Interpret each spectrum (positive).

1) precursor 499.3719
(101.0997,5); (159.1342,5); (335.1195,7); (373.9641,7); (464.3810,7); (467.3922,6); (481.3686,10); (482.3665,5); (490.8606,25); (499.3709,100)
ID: No annotation. Eluted at 63 s.

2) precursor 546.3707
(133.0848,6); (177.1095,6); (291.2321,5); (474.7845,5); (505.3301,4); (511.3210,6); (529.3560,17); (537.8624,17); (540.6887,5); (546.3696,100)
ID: Unassigned. Eluted at 63 s.

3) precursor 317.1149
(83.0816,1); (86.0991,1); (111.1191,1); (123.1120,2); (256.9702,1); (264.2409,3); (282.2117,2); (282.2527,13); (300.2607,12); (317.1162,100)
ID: Ion formula C16H22KO4+; adduct and structure open. This ion alone may not settle the call. Eluted at 65 s.

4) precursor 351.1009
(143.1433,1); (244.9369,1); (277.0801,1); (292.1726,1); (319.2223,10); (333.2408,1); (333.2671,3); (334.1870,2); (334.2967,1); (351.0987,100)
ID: Tentative composition C16H19N2O5S+. Eluted at 66 s.

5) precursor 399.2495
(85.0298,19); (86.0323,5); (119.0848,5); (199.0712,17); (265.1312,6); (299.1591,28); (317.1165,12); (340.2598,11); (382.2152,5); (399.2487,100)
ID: Ion formula C18H40O7P+; adduct and structure open. A better scan would help confirm this. Eluted at 68 s.

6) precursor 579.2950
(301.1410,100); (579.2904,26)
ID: Tentative composition C32H44NaO8+. A better scan would help confirm this. Eluted at 69 s.
Assigned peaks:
  301.1410 C16H22NaO4+
  579.2904 precursor

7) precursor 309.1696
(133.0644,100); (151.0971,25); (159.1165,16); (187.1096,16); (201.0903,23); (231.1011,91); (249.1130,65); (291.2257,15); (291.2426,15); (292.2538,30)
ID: Tentative composition C17H25O5+. This spectrum alone may not be enough to confirm it. Eluted at 73 s.
Assigned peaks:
  133.0644 C9H9O+
  151.0971 C6H15O4+
  159.1165 C12H15+
  231.1011 C14H15O3+ (loss of C3H10O2)
  249.1130 C14H17O4+ (loss of C3H8O)

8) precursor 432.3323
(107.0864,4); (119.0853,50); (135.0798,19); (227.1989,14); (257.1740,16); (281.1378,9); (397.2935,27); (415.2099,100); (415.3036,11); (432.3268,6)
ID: Tentative composition C23H46NO6+. Eluted at 73 s.
Chance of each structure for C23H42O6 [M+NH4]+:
  14% CCCCCCCCC(=O)OCC(C)(C)COC(=O)CCCCCCCC(=O)O (in silico)
  86% none of these
Assigned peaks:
  119.0853 C9H11+
  135.0798 C9H11O+
  257.1740 C14H25O4+
  397.2935 C23H41O5+ (loss of H2O + NH3)
  415.3036 C23H43O6+ (loss of NH3)
  432.3268 precursor

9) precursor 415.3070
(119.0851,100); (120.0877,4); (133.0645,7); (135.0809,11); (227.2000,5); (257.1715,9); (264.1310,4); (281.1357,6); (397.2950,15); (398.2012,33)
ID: Precursor loses H2O to 397.2950. Small ions: 135.0809 C9H11O+, 119.0851 C9H11+. Eluted at 76 s.

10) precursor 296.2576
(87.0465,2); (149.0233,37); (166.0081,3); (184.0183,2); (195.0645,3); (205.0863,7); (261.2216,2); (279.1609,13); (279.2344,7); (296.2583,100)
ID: Tentative composition C18H34NO2+. A better scan would help confirm this. Eluted at 86 s.

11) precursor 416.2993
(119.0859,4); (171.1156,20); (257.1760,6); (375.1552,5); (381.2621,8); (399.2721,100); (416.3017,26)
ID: Ranked ion formulas (unconfirmed): C22H42NO6+ 0.79. If right, neutral C22H38O6, [M+NH4]+. If C22H42NO6+: main product ions: 399.2721 C22H39O6+, 381.2621 C22H37O5+, 257.1760 C14H25O4+, 119.0859 C9H11+. Precursor loses NH3 to 399.2721. Eluted at 88 s.

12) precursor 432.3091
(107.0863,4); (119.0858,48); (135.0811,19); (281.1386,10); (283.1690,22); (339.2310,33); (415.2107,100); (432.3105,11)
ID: Ion formula C26H42NO4+; adduct and structure open. Eluted at 89 s.

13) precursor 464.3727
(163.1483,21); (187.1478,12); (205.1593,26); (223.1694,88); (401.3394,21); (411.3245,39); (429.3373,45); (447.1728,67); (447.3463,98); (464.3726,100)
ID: Ion C28H50NO4+, likely [M+NH4]+ of C28H46O4; structure open. Eluted at 91 s.
Assigned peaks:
  163.1483 C12H19+
  187.1478 C14H19+
  205.1593 C14H21O+
  223.1694 C14H23O2+
  401.3394 C27H45O2+ (loss of CH5NO2)
  411.3245 C28H43O2+ (loss of 2 H2O + NH3)
  429.3373 C28H45O3+ (loss of H2O + NH3)
  447.3463 C28H47O4+ (loss of NH3)
  464.3726 precursor

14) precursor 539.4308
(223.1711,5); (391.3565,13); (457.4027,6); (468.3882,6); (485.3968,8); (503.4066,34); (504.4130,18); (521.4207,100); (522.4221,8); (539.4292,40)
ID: Ion C32H59O6+, likely [M+H]+ of C32H58O6; structure open. Eluted at 92 s.
Chance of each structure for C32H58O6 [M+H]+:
  11% 13,20-dioxodotriacontanedioic acid, O=C(O)CCCCCCCCCCCC(=O)CCCCCCC(=O)CCCCCCCCCCCC(=O)O
  89% none of these
Assigned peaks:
  391.3565 C26H47O2+
  457.4027 C31H53O2+ (loss of CH6O4)
  485.3968 C32H53O3+ (loss of 3 H2O)
  503.4066 C32H55O4+ (loss of 2 H2O)
  521.4207 C32H57O5+ (loss of H2O)
  539.4292 precursor

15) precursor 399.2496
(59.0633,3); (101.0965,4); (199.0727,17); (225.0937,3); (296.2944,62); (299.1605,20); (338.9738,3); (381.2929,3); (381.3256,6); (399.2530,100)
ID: Ion formula C18H40O7P+; adduct and structure open. A better scan would help confirm this. Eluted at 93 s.

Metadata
Species: Homo sapiens
Sample: material: postmortem serum; clinical group: Sudden Infant Death Syndrome; method: positive mode
Title: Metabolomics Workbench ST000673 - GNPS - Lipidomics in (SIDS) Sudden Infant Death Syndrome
Keywords: Metabolomics Workbench, ST000673, MS analysis
MassIVE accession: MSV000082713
